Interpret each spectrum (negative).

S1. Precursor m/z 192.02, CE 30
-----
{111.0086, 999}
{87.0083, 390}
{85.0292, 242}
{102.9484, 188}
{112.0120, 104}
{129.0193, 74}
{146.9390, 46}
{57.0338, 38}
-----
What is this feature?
Fragments with one fitting formula: 129.0193 C5H5O4-. Retention 2.7 min.

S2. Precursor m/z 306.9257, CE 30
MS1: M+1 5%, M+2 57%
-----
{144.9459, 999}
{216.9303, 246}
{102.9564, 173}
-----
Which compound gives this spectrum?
Reads as inorganic or metal-containing ion. Retention 2.6 min.

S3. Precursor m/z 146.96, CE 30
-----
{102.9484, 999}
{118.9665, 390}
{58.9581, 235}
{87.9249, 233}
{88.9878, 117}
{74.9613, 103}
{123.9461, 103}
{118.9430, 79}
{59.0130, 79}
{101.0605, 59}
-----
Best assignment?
Reads as inorganic or metal-containing ion. The spectrum may be mixed. Retention 2.7 min.

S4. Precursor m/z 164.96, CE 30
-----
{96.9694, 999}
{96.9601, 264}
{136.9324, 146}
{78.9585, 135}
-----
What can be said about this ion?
Reads as inorganic or metal-containing ion. Retention 2.7 min.

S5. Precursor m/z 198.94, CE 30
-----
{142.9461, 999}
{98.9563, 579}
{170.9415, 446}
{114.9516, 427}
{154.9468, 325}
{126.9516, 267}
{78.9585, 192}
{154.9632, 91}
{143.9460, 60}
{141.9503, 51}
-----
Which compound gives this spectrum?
Reads as inorganic or metal-containing ion. Retention 2.6 min.

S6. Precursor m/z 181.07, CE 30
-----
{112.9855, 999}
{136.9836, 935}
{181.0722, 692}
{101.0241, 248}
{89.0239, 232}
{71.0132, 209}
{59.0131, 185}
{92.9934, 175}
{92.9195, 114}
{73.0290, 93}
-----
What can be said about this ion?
Fragments with one fitting formula: 89.0239 C3H5O3-, 73.0290 C3H5O2-. Often a marker: 89.0239 (lactate); isomers are possible. The spectrum may be mixed. Retention 2.6 min.

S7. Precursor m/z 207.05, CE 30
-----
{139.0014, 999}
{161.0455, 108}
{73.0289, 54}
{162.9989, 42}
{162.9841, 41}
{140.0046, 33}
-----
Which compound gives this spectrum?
Fragments with one fitting formula: 161.0455 C6H9O5-, 73.0289 C3H5O2-. The spectrum may be mixed. Retention 2.7 min.

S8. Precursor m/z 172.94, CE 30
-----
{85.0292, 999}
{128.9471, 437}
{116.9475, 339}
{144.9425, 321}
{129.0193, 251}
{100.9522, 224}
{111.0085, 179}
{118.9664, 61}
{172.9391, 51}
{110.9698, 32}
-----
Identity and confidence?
Reads as inorganic or metal-containing ion. This scan alone may not settle the call. The spectrum may be mixed. Retention 2.6 min.

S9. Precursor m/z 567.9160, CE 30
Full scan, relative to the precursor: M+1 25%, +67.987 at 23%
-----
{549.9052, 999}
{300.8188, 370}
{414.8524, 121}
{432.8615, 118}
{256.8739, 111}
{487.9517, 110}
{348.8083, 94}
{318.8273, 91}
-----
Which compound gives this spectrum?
Reads as inorganic or metal-containing ion. Retention 2.8 min.

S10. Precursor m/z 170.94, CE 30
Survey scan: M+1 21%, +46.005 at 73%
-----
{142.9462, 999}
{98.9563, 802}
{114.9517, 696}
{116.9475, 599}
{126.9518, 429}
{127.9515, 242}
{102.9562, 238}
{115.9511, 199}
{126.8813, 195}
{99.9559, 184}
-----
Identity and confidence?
Reads as inorganic or metal-containing ion. Retention 2.6 min.

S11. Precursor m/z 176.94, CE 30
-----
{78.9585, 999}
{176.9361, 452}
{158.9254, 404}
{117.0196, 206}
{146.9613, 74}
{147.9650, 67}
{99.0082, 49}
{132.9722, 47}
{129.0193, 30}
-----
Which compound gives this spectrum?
Reads as inorganic or metal-containing ion. Retention 2.7 min.

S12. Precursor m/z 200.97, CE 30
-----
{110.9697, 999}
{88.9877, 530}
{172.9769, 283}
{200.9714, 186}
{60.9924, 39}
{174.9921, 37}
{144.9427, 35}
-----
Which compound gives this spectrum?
Reads as inorganic or metal-containing ion. The spectrum may be mixed. Retention 2.6 min.

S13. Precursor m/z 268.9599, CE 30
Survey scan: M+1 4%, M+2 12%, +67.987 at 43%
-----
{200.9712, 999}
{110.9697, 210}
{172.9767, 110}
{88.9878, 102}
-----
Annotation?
Reads as inorganic or metal-containing ion. Retention 2.7 min.

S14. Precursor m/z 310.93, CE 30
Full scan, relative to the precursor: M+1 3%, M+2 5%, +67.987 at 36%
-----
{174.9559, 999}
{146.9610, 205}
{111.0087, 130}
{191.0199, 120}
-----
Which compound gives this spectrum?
Reads as inorganic or metal-containing ion. Retention 2.6 min.

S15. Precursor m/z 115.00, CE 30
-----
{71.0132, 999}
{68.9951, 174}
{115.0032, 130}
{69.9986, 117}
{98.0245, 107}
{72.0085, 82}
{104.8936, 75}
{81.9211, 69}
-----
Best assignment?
Unknown. Retention 2.6 min.

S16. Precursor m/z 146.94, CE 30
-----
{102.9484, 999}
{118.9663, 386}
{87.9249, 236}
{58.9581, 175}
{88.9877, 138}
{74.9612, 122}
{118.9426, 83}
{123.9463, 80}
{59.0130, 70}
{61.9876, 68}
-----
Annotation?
Reads as inorganic or metal-containing ion. Retention 2.7 min.

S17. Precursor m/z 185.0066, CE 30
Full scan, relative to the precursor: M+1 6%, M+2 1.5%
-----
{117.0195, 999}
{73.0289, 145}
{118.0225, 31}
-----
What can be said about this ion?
Fragments with one fitting formula: 117.0195 C4H5O4-, 73.0289 C3H5O2-. Retention 2.7 min.

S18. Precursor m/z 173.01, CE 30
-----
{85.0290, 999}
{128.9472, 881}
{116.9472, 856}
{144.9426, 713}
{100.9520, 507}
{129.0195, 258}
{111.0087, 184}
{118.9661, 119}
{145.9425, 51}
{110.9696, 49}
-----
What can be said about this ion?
Fragments with one fitting formula: 129.0195 C5H5O4-, 111.0087 C5H3O3-, 85.0290 C4H5O2-. The spectrum may be mixed. Retention 2.8 min.

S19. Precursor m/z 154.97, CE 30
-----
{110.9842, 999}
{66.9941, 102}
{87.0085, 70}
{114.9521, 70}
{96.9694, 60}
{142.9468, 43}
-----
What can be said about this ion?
Reads as inorganic or metal-containing ion. Retention 2.6 min.

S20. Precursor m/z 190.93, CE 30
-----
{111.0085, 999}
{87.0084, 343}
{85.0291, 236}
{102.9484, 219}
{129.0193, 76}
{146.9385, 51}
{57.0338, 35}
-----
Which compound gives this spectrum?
No confident match or formula. The spectrum may be mixed. Retention 2.6 min.

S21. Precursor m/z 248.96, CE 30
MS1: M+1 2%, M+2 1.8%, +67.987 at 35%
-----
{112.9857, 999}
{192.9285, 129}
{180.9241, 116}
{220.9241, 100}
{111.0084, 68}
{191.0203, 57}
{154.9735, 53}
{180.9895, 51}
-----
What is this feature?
Reads as inorganic or metal-containing ion. Retention 2.6 min.

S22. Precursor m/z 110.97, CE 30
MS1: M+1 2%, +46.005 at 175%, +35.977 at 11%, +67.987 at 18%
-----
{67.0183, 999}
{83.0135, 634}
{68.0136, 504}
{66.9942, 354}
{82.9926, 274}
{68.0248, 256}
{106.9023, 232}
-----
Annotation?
Not annotated. Retention 2.7 min.

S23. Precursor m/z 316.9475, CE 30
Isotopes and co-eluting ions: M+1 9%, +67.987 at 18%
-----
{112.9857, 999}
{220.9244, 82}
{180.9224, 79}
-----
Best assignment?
Reads as inorganic or metal-containing ion. Retention 2.7 min.

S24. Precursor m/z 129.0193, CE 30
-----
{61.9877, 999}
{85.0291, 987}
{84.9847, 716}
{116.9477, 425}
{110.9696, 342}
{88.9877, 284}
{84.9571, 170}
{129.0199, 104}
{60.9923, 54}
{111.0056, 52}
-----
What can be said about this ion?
Fragments with one fitting formula: 85.0291 C4H5O2-. The spectrum may be mixed. Retention 2.7 min.

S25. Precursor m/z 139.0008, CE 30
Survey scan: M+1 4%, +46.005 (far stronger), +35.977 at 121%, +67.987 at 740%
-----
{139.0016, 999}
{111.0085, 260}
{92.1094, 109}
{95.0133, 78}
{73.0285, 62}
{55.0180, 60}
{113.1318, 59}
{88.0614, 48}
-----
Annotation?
Not annotated. Retention 2.6 min.

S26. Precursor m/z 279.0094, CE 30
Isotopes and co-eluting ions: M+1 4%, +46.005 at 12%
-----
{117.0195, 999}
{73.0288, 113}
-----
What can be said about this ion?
Unassigned. Retention 2.6 min.

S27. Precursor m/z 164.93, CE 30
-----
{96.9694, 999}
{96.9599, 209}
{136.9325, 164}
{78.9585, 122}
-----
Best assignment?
Reads as inorganic or metal-containing ion. Retention 2.7 min.

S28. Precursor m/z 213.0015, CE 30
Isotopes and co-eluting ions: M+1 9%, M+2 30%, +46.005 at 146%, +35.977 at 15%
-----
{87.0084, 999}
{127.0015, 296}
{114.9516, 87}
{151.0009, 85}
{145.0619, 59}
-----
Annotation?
Fragments with one fitting formula: 87.0084 C3H3O3-. Retention 2.8 min.

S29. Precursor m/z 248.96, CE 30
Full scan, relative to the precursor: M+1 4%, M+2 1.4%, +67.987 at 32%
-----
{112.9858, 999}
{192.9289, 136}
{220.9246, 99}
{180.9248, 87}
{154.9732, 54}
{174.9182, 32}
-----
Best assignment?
Reads as inorganic or metal-containing ion. Retention 2.8 min.

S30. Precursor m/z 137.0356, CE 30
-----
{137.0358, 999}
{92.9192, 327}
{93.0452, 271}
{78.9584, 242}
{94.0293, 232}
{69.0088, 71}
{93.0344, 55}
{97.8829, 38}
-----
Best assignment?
Fragments with one fitting formula: 94.0293 C5H4NO-, 93.0452 C5H5N2-, 93.0344 C6H5O-, 69.0088 C2HN2O-. Often a marker: 93.0344 (phenolate); isomers are possible. The spectrum may be mixed. Retention 2.8 min.

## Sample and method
Organism or sample type: Zea mays
MS platform: Thermo Q Exactive Orbitrap
Preparation in this study: Reversed phase LC on ACE Excel 2 C18-PFP column (100 x 2.1 mm, 2 um), Thermo Q Exactive Orbitrap, positive and negative mode.
Sample metadata: treatment: control temperature (normal day / normal night); material: Maize kernel; time: 16 days after pollination; method: negative mode; chromatography: Reversed phase; ACE Excel 2 C18-PFP (100 x 2.1mm, 2um)
Dataset: 2014 Biotron Experiment Metabolites
